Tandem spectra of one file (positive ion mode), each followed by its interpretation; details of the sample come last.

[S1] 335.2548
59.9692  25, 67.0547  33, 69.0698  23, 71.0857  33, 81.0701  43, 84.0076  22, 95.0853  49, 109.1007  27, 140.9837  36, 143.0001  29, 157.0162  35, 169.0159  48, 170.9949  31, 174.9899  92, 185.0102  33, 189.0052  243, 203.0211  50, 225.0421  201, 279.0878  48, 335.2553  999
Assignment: Ion formula C19H36NaO3+; adduct and structure open. Another ion of the same compound would help confirm this. tR 7.5 min.

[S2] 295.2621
57.0703  331 = C4H9+, 67.0545  426 = C5H7+, 69.0701  604 = C5H9+, 81.0700  793 = C6H9+, 83.0856  499 = C6H11+, 93.0697  255 = C7H9+, 95.0854  731 = C7H11+, 97.1010  574 = C7H13+, 109.1012  527 = C8H13+, 119.0854  303 = C9H11+, 121.1010  394 = C9H13+, 123.1165  330 = C9H15+, 133.1007  525 = C10H13+, 135.1162  357 = C10H15+, 147.1165  367 = C11H15+, 149.1320  286 = C11H17+, 161.1315  274 = C12H17+, 163.1478  341 = C12H19+, 175.1477  228, 221.2260  244 = C16H29+ (loss of C3H6O2), 245.2256  999 = C18H29+ (loss of CH6O2), 263.2367  815 = C18H31O+ (loss of CH4O)
Assignment: Tentatively the lipid FA 18:1;O methyl ester (C19H36O3, [M+H-H2O]+). tR 7.5 min.

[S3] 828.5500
86.0964  213 = C5H12N+, 124.9994  52 = C2H6O4P+, 146.9813  112, 184.0730  999 = C5H15NO4P+
Assignment: Probably PC 40:9, C48H78NO8P, as [M+H]+. tR 7.6 min.

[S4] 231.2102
67.0544  84 = C5H7+, 81.0701  46 = C6H9+, 84.9597  236, 91.0542  75 = C7H7+, 93.0697  88 = C7H9+, 95.0852  75 = C7H11+, 105.0697  128 = C8H9+, 107.0852  98 = C8H11+, 119.0856  80 = C9H11+, 119.1387  55, 121.1006  54 = C9H13+, 133.1010  106 = C10H13+ (loss of C7H14), 135.1167  69 = C10H15+ (loss of C7H12), 147.1167  214 = C11H15+ (loss of C6H12), 149.1320  116 = C11H17+ (loss of C6H10), 161.1321  220 = C12H17+ (loss of C5H10), 174.8999  71, 175.1476  82 = C13H19+ (loss of C4H8), 192.9099  208, 202.8949  50, 210.9204  97, 231.2100  999 = C17H27+ precursor
Assignment: Ion formula C17H27+; adduct and structure open. tR 7.6 min.

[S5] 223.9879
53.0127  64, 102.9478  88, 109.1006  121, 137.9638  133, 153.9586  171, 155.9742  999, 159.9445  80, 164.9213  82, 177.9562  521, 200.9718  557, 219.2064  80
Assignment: Reads as inorganic or metal-containing ion. tR 7.6 min.

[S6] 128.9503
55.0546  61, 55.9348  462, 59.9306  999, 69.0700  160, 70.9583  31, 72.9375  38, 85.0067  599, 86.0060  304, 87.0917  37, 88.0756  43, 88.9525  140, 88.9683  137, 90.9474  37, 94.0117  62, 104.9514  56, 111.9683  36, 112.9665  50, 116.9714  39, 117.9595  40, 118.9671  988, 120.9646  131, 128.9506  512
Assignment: Reads as inorganic or metal-containing ion. tR 7.6 min.

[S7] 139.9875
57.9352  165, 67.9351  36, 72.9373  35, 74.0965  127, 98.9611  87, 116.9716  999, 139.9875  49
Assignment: Reads as inorganic or metal-containing ion. This scan alone may not settle the call. tR 7.6 min.

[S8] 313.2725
55.0545  94 = C4H7+, 57.0338  200 = C3H5O+, 57.0703  693 = C4H9+, 67.0543  77 = C5H7+, 69.0700  135 = C5H9+, 71.0857  488 = C5H11+, 81.0699  200 = C6H9+, 83.0810  27, 83.0854  202 = C6H11+, 85.1012  335 = C6H13+, 89.0595  44, 95.0854  372 = C7H11+, 97.1011  87 = C7H13+, 103.0751  29 = C5H11O2+, 109.1009  143 = C8H13+, 123.1164  40 = C9H15+, 137.1318  36 = C10H17+, 218.8681  44, 239.2357  28 = C16H31O+ (loss of C3H6O2), 248.8999  42, 257.2460  93 = C16H33O2+ (loss of C3H4O), 313.2725  999 = C19H37O3+ precursor
Assignment: Probably MG 16:0, C19H38O4, as [M+H-H2O]+. tR 7.6 min.

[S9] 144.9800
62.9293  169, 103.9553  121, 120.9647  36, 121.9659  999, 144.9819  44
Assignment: Reads as inorganic or metal-containing ion. tR 7.6 min.

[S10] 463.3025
54.0086  11, 57.0701  14 = C4H9+, 71.0729  14, 71.0855  13 = C5H11+, 81.0334  14 = C5H5O+, 86.0959  17, 91.9115  21, 92.0857  14, 95.0856  17 = C7H11+, 97.1012  14 = C7H13+, 140.9940  32, 145.0854  23 = C7H13O3+, 184.0724  22 = C9H12O4+•, 197.0201  85, 269.0396  15, 275.3111  14, 319.2242  185 = C18H32NaO3+, 375.2490  25 = C21H36NaO4+ (loss of C4H8O2), 463.3013  999 = C25H44NaO6+ precursor
Assignment: Ion formula probably C25H44NaO6+. This scan alone may not settle the call. tR 7.6 min.

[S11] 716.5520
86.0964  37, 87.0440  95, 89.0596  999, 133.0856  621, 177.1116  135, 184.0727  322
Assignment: Fragments with one fitting formula: 133.0856 C6H13O3+, 89.0596 C4H9O2+, 87.0440 C4H7O2+. Often a marker: 133.0856 (polyethylene glycol unit), 89.0596 (polyethylene glycol unit); isomers are possible. No confident formula. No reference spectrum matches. tR 7.6 min.

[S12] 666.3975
86.0965  124 = C5H12N+, 95.0853  145 = C7H11+, 124.9996  49 = C2H6O4P+, 184.0730  999 = C5H15NO4P+, 185.0767  170, 481.3875  118 = C29H53O5+
Assignment: Tentatively the lipid PS 26:1;O (C32H60NO11P, [M+H]+). This scan alone may not settle the call. tR 7.7 min.

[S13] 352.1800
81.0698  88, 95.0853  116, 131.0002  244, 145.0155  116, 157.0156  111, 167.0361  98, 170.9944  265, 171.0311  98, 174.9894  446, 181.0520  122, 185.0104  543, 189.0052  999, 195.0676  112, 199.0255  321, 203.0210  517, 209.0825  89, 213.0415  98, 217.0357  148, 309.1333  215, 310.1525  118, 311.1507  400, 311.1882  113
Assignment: Reads as metal adduct ion. tR 7.7 min.

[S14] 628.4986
87.0440  64 = C4H7O2+, 89.0596  999 = C4H9O2+, 133.0856  676 = C6H13O3+, 177.1120  202 = C8H17O4+, 415.2515  114 = C18H39O10+
Assignment: Tentatively CCCCCCCCCCCCCCOCCOCCOCCOCCOCCOCCOCCOCCOCCO or a related isomer (C32H66O10, [M+NH4]+). Class: Organooxygen compounds. tR 7.7 min.
Structure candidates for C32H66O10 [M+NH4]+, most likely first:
CCCCCCCCCCCCCCOCCOCCOCCOCCOCCOCCOCCOCCOCCO, p=0.66
something else, p=0.34

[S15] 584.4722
87.0439  43 = C4H7O2+, 89.0596  999 = C4H9O2+, 133.0857  651 = C6H13O3+, 177.1119  175 = C8H17O4+, 371.2267  185 = C16H35O9+
Assignment: Tentatively CCCCCCCCCCCCCCOCCOCCOCCOCCOCCOCCOCCOCCO or a related isomer (C30H62O9, [M+NH4]+). Class: Organooxygen compounds. tR 7.7 min.
Structure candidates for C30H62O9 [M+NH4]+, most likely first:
CCCCCCCCCCCCCCOCCOCCOCCOCCOCCOCCOCCOCCO, p=0.60
something else, p=0.40

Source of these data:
Species: Mus musculus
Instrument: Q Exactive
Preparation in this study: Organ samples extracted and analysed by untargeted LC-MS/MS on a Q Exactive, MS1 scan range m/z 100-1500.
Sex: female
Material: heart
Study: ABX 3D Mouse Plates 22-28
